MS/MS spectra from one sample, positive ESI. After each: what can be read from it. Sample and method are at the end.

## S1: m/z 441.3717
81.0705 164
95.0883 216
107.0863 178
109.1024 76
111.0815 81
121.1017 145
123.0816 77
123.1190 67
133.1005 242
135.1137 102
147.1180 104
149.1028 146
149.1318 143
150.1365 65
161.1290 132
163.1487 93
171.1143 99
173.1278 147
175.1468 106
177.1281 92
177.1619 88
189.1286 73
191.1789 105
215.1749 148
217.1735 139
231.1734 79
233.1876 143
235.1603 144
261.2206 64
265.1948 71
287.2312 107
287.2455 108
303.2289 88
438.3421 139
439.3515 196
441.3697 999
Ion C30H49O2+, likely [M+H]+ of C30H48O2; structure open. Retention 9.4 min.

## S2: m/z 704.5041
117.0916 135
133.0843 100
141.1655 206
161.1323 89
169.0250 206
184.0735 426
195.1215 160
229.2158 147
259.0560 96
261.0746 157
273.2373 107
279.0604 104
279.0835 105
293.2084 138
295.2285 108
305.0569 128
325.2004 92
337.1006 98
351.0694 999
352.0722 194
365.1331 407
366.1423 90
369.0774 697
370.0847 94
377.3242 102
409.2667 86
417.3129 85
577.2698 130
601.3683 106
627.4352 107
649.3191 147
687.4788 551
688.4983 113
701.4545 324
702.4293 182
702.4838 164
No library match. Ranked ion formulas (unconfirmed): C39H71NNaO8+ 0.17. Mass differences fit NH3 to 687.4788. Small ions: 161.1323 C12H17+. Retention 9.1 min.

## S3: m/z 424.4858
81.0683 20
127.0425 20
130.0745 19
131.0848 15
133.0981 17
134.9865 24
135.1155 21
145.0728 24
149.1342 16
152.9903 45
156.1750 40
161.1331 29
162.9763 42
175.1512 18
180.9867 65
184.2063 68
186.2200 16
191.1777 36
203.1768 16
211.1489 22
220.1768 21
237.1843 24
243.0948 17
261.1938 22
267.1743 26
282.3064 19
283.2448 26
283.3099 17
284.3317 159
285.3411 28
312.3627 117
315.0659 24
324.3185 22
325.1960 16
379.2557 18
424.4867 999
The ion is C29H62N+. Retention 9.1 min.

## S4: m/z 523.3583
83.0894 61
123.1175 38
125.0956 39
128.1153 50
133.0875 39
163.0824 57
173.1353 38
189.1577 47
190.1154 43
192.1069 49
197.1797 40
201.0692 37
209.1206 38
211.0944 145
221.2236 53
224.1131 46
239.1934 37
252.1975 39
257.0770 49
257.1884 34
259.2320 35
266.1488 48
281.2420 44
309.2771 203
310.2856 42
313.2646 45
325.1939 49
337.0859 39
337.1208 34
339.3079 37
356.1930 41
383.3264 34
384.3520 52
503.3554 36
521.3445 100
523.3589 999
Ion formula probably C30H51O7+. A better scan would help confirm this. Retention 9.1 min.

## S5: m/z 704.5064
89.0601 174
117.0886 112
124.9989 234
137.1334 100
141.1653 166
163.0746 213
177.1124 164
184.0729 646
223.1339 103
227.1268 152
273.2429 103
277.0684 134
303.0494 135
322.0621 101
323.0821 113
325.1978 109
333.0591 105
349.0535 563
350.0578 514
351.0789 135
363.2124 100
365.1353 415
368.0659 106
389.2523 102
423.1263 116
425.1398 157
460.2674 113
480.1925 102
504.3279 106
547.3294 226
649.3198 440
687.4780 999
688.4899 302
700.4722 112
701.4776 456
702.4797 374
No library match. Ranked ion formulas (unconfirmed): C39H71NNaO8+ 0.09. Mass differences fit NH3 to 687.4780. Small ions: 89.0601 C4H9O2+. Commonly read as 89.0601 (polyethylene glycol unit), though other structures fit. Retention 9.0 min.

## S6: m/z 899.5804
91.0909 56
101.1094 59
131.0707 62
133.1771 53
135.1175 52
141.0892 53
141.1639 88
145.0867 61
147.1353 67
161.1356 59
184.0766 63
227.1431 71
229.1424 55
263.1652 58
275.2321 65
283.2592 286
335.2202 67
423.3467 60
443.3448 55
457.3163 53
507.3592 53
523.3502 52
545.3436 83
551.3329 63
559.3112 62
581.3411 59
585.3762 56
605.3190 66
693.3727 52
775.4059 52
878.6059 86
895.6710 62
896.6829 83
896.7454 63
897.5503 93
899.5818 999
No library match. No confident formula. Small ions: 141.1639 C10H21+, 131.0707 C6H11O3+. Retention 9.1 min.

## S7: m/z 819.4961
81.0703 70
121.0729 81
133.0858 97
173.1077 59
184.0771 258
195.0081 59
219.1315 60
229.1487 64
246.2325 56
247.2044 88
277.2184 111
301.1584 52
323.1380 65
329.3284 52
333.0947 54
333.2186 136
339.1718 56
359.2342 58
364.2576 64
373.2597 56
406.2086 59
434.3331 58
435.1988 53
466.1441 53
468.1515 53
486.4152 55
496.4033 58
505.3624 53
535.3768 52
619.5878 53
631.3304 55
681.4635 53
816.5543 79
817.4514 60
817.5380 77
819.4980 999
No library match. No confident formula. Small ions: 133.0858 C6H13O3+, 81.0703 C6H9+. Commonly read as 133.0858 (polyethylene glycol unit), though other structures fit. Retention 9.3 min.

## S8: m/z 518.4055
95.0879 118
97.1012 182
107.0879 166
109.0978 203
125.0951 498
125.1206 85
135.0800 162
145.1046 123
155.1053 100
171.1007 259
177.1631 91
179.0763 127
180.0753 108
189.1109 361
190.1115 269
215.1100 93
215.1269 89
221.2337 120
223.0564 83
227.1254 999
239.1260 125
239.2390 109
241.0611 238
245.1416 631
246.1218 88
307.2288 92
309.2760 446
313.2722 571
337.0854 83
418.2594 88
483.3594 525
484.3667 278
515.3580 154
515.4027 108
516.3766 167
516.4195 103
The ion is C28H56NO7+. A better scan would help confirm this. Retention 9.1 min.

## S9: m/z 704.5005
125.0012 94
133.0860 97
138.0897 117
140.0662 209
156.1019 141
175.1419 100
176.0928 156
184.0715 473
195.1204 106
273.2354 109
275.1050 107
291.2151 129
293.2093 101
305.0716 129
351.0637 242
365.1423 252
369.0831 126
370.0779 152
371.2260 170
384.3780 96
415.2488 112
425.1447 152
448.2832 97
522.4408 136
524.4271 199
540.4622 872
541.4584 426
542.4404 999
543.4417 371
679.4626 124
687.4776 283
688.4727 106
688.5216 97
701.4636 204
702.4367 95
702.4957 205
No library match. Ranked ion formulas (unconfirmed): C40H70N3O5S+ 0.13. Small ions: 156.1019 C8H14NO2+, 133.0860 C6H13O3+. Retention 9.2 min.

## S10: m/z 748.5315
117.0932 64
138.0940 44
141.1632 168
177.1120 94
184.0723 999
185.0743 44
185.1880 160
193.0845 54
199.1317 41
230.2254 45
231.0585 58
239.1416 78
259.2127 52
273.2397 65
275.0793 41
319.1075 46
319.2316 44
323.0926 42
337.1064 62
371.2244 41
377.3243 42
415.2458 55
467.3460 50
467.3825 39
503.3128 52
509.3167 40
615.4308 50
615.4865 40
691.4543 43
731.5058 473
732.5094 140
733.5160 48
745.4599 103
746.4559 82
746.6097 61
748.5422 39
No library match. No confident formula. Mass differences fit NH3 to 731.5058. Small ions: 141.1632 C10H21+. Retention 9.1 min.

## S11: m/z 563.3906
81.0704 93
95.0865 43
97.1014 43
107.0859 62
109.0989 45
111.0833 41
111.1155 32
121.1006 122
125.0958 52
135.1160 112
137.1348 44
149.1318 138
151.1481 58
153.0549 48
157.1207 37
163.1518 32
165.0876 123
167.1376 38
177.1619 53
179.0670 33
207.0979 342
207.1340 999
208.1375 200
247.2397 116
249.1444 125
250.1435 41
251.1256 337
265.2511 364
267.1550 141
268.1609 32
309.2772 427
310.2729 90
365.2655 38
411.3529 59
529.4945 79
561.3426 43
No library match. No confident formula. Small ions: 151.1481 C11H19+, 149.1318 C11H17+, 135.1160 C10H15+, 125.0958 C8H13O+, 121.1006 C9H13+, 107.0859 C8H11+, 81.0704 C6H9+. Retention 9.0 min.

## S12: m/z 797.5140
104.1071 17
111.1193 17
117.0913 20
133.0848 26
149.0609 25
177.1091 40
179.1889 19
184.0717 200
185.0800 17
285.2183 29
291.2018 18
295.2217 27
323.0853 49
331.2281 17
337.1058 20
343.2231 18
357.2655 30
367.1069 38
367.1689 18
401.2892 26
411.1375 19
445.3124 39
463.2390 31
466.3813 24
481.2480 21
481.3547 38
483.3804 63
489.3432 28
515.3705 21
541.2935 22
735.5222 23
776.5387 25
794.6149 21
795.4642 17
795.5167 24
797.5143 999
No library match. No confident formula. Small ions: 117.0913 C6H13O2+, 104.1071 C5H14NO+. Retention 9.0 min.

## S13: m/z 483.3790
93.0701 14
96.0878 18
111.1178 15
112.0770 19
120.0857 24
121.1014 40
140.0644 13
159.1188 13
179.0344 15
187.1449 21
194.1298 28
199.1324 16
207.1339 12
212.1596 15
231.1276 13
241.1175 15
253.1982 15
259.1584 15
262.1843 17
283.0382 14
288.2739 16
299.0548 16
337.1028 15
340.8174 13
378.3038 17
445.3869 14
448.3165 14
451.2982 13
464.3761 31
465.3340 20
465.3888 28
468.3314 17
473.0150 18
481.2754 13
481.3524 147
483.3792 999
Ion formula probably C30H52NaO3+. A better scan would help confirm this. Retention 9.0 min.

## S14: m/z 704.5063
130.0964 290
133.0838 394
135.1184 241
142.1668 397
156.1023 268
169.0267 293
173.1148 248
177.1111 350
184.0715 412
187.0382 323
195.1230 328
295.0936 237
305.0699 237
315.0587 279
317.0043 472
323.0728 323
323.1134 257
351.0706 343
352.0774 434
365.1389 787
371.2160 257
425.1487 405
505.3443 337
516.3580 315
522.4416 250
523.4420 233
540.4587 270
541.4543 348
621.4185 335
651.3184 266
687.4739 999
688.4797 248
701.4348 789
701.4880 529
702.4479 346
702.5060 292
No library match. No confident formula. Small ions: 156.1023 C8H14NO2+, 130.0964 C5H12N3O+. Retention 9.2 min.

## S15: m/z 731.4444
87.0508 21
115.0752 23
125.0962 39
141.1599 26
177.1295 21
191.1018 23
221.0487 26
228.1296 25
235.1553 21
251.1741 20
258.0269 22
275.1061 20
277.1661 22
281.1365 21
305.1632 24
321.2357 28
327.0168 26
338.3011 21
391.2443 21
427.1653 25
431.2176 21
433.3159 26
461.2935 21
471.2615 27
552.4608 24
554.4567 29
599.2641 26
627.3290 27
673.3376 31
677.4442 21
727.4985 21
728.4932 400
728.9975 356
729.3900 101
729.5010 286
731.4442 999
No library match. No confident formula. Small ions: 125.0962 C8H13O+, 115.0752 C6H11O2+. Retention 9.3 min.

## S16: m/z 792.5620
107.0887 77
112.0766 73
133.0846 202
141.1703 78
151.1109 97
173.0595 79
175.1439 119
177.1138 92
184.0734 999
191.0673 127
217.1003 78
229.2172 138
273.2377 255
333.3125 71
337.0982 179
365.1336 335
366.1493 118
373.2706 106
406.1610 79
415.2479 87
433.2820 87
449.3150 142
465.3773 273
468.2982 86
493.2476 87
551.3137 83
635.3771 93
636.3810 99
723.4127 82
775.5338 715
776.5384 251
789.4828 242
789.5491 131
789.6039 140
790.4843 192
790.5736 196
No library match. No confident formula. Mass differences fit NH3 to 775.5338. Retention 9.1 min.

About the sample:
Organism: Homo sapiens
MS platform: maXis
Study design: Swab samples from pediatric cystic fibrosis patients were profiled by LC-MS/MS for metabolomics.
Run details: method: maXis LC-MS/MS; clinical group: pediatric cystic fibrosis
Study: Pediatric CF samples
